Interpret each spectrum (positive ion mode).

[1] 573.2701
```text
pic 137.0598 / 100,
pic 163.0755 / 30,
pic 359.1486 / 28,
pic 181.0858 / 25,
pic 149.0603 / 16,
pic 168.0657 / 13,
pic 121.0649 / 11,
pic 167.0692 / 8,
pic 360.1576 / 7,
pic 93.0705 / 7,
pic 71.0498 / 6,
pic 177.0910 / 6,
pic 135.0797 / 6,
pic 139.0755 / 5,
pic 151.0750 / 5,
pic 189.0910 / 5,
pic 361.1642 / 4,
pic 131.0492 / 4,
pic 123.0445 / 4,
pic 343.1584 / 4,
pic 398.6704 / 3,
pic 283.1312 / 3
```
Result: Small ions: 93.0705 C7H9+, 71.0498 C4H7O+. Retention time: 310 s.

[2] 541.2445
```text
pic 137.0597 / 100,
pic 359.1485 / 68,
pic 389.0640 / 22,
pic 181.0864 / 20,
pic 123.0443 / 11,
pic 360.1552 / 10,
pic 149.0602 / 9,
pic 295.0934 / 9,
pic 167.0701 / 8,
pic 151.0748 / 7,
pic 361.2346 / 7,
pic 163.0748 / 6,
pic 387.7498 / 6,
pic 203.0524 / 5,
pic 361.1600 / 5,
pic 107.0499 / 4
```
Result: Ion formula probably C30H37O9+. Retention time: 311 s.

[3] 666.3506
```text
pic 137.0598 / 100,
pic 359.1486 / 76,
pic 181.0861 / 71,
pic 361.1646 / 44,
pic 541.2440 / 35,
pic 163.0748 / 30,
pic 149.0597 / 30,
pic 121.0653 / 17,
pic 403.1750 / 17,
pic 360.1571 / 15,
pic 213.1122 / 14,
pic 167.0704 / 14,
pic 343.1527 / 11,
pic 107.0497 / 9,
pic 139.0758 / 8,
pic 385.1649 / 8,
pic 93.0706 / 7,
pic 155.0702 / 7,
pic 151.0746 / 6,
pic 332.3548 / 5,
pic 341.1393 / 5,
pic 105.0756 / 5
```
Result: Ion formula probably C32H53NNaO12+. Another ion of the same compound would help confirm this. Retention time: 312 s.

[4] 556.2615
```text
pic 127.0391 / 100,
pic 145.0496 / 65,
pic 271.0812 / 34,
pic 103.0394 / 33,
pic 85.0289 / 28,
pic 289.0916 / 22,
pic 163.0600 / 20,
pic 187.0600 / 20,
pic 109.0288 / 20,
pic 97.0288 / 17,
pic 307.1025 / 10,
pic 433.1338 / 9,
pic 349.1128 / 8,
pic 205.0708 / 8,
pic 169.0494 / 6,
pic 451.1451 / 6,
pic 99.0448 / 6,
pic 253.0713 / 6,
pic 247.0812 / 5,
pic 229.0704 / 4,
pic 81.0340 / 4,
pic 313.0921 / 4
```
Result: Ion formula probably C23H42NO14+. Retention time: 313 s.

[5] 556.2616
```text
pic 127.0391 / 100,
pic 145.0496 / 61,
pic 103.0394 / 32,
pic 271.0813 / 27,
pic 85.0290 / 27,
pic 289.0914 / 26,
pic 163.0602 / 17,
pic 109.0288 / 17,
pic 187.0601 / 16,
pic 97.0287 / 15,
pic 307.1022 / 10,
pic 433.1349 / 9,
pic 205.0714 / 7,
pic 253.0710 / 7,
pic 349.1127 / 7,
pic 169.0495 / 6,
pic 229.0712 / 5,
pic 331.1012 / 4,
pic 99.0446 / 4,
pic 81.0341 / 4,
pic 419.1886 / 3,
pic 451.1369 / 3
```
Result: Ion formula probably C23H42NO14+. Retention time: 314 s.

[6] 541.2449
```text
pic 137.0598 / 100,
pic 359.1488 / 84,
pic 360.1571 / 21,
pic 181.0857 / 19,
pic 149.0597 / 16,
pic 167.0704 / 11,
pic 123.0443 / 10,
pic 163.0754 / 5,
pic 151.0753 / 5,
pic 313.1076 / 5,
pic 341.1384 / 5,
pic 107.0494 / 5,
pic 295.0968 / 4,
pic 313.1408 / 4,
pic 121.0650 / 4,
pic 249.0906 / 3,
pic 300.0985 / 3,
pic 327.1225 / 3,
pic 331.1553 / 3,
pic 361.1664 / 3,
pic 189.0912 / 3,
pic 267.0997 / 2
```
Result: Ion formula probably C30H37O9+. Retention time: 315 s.

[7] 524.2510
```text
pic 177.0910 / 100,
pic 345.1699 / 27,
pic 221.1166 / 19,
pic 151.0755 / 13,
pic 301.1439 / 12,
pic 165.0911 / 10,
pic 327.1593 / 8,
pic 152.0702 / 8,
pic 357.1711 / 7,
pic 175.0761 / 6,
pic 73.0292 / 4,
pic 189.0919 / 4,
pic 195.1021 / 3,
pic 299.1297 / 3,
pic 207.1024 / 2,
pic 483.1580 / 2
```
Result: C26H38NO10+; most likely C26H34O10 as [M+NH4]+. No structure assigned. Retention time: 319 s.
Candidates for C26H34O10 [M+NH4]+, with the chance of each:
  COc1ccc(C2Oc3c(OC)cc(CCCO)cc3C2COC2OCC(O)C(O)C2O)cc1OC (in silico) (18%)
  other (82%)

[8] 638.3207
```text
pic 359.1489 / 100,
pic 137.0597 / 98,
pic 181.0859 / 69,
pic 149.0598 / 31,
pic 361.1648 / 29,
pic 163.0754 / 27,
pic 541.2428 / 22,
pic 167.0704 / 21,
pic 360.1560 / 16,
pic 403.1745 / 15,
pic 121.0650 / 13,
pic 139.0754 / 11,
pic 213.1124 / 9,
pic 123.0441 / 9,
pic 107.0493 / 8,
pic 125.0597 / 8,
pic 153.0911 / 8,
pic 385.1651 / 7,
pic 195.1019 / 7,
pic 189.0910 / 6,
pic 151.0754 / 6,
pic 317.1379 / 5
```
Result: Ion formula probably C32H48NO12+. Retention time: 319 s.

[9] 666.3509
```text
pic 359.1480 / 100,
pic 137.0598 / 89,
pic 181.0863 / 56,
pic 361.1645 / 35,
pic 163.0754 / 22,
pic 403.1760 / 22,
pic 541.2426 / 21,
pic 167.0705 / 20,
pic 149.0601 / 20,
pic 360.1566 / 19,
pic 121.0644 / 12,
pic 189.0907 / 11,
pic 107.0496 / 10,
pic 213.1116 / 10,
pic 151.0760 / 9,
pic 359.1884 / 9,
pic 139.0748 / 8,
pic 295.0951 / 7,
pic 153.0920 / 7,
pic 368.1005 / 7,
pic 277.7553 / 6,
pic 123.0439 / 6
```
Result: Small ions: 153.0920 C9H13O2+, 107.0496 C7H7O+. Retention time: 320 s.

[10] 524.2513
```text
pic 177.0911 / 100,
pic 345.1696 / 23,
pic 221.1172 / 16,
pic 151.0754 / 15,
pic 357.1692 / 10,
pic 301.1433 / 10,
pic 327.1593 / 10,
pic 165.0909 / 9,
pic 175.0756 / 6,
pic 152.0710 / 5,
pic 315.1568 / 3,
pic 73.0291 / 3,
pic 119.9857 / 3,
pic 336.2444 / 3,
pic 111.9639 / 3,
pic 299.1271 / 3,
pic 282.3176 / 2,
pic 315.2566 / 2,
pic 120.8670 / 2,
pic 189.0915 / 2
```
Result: C26H38NO10+; most likely C26H34O10 as [M+NH4]+. No structure assigned. Retention time: 320 s.
Candidates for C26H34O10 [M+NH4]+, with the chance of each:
  COc1ccc(C2Oc3c(OC)cc(CCCO)cc3C2COC2OCC(O)C(O)C2O)cc1OC (in silico) (18%)
  other (82%)

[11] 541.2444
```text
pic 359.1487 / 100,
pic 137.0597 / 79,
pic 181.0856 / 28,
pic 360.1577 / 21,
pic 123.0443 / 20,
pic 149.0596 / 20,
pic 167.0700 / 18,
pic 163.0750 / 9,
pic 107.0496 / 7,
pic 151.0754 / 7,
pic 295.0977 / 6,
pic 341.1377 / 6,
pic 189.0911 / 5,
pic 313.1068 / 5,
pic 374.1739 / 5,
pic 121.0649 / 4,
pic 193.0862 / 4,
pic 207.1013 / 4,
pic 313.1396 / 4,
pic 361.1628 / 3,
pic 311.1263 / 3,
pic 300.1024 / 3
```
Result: Ion formula probably C30H37O9+. Retention time: 320 s.

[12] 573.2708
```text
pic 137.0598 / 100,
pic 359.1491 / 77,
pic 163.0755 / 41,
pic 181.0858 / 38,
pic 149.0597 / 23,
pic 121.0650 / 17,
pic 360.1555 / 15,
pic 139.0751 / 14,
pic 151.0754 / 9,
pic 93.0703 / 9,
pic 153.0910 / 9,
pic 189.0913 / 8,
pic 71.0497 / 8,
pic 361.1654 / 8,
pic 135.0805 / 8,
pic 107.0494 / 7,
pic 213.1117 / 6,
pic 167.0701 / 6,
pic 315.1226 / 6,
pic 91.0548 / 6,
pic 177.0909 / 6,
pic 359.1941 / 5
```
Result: Small ions: 93.0703 C7H9+, 91.0548 C7H7+, 71.0497 C4H7O+. Candidate ion formulas, none certain: C31H41O10+ (score 0.69, explains 95%). The first would be C31H40O10 as [M+H]+. Retention time: 320 s.

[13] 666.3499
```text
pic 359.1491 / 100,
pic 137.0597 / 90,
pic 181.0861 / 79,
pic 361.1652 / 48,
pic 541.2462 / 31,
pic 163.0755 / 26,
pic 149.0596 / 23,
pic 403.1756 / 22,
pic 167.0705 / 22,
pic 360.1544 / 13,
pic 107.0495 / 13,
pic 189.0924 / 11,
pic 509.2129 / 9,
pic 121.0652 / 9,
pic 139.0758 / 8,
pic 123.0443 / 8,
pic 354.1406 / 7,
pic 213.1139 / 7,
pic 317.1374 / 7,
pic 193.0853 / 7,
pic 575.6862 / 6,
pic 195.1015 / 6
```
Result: Small ions: 121.0652 C8H9O+, 107.0495 C7H7O+. Retention time: 321 s.

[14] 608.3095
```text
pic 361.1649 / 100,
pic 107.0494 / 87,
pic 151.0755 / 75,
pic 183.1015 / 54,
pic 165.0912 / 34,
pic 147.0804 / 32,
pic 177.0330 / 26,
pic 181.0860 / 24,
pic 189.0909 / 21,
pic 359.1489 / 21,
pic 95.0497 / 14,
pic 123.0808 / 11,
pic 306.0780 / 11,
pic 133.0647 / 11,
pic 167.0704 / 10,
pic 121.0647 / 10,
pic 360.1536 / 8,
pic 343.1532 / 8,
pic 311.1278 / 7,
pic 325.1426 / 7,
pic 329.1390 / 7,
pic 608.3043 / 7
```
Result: Small ions: 123.0808 C8H11O+, 95.0497 C6H7O+. Candidate ion formulas, none certain: C31H46NO11+ (score 0.11, explains 97%). Retention time: 321 s.

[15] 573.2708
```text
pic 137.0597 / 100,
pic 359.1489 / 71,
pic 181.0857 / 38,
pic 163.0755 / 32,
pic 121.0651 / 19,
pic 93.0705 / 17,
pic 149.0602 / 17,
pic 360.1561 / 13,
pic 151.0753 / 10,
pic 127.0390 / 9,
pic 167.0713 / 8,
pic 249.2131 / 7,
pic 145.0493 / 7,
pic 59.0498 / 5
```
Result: Small ions: 167.0713 C9H11O3+, 93.0705 C7H9+. Candidate ion formulas, none certain: C31H41O10+ (score 0.75, explains 96%). The first would be C31H40O10 as [M+H]+. Retention time: 321 s.

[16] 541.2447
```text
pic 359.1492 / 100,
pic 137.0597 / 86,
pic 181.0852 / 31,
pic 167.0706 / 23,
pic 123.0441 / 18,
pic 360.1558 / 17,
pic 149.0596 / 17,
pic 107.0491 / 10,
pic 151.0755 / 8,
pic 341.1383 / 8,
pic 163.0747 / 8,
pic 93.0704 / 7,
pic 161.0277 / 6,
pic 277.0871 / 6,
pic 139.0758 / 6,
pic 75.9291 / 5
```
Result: Ion formula probably C30H37O9+. Retention time: 321 s.

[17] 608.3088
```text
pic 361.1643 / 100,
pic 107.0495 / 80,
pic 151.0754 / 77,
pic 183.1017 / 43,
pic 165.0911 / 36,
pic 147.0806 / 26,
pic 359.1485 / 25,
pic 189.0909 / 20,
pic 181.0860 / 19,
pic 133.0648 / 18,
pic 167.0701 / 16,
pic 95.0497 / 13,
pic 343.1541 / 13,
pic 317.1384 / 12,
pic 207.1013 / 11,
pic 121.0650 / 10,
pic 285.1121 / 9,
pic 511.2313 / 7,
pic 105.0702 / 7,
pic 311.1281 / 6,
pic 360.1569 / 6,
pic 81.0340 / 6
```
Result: Small ions: 107.0495 C7H7O+, 105.0702 C8H9+, 95.0497 C6H7O+. Candidate ion formulas, none certain: C31H46NO11+ (score 0.19, explains 97%). Retention time: 322 s.

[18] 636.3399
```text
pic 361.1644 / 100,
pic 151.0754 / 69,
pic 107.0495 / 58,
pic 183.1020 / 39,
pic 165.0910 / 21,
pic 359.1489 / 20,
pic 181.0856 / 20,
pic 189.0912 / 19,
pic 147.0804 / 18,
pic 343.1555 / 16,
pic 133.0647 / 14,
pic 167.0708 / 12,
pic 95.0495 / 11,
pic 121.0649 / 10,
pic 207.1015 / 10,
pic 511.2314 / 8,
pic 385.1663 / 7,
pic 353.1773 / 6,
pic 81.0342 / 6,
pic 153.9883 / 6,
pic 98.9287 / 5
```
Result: Small ions: 107.0495 C7H7O+, 95.0495 C6H7O+, 81.0342 C5H5O+. Candidate ion formulas, none certain: C33H50NO11+ (score 0.40, explains 94%). Retention time: 323 s.

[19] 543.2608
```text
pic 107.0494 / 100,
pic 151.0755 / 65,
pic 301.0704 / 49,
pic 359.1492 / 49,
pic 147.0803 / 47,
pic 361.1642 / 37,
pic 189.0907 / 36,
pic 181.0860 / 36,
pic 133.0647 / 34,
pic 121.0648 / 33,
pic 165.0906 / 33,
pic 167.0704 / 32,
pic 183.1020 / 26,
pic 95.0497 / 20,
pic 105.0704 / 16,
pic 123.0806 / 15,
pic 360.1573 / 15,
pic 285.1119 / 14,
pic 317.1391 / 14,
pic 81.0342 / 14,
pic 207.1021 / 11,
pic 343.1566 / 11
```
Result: Ion formula probably C30H39O9+. Retention time: 323 s.

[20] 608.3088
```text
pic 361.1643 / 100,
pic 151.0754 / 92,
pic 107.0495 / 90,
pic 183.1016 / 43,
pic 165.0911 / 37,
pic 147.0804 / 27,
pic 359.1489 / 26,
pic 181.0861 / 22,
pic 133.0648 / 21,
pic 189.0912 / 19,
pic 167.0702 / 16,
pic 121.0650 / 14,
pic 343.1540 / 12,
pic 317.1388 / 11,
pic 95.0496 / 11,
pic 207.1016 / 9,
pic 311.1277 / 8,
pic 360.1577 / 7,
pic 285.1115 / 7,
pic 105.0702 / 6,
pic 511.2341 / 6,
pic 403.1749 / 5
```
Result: Small ions: 107.0495 C7H7O+, 105.0702 C8H9+, 95.0496 C6H7O+. Candidate ion formulas, none certain: C31H46NO11+ (score 0.21, explains 100%). Retention time: 323 s.

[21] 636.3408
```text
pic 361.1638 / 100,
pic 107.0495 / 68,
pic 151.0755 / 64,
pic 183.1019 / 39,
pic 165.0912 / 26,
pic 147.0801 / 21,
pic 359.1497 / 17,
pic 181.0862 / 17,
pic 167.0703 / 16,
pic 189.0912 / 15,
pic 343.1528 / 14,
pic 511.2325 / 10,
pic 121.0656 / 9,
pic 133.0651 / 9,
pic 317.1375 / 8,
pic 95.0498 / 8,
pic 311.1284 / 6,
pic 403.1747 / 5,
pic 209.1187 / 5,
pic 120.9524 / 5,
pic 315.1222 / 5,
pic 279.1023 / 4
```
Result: Small ions: 121.0656 C8H9O+, 107.0495 C7H7O+, 95.0498 C6H7O+. Retention time: 324 s.

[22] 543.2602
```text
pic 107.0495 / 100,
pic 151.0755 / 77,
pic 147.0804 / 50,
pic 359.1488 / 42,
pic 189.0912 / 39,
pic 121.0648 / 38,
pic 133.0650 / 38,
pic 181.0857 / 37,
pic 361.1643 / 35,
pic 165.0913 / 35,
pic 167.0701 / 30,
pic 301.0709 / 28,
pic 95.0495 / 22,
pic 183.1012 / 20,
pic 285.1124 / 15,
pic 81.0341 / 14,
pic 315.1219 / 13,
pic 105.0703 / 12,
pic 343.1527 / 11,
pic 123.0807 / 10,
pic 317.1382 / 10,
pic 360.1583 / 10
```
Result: Ion formula probably C30H39O9+. Retention time: 324 s.

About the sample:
Organism or sample type: Begonia
Instrument: Orbitrap Fusion
Material: leaf
Setting: botanical garden, adult live plants
Data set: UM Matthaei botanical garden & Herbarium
Keywords: Plant peptides
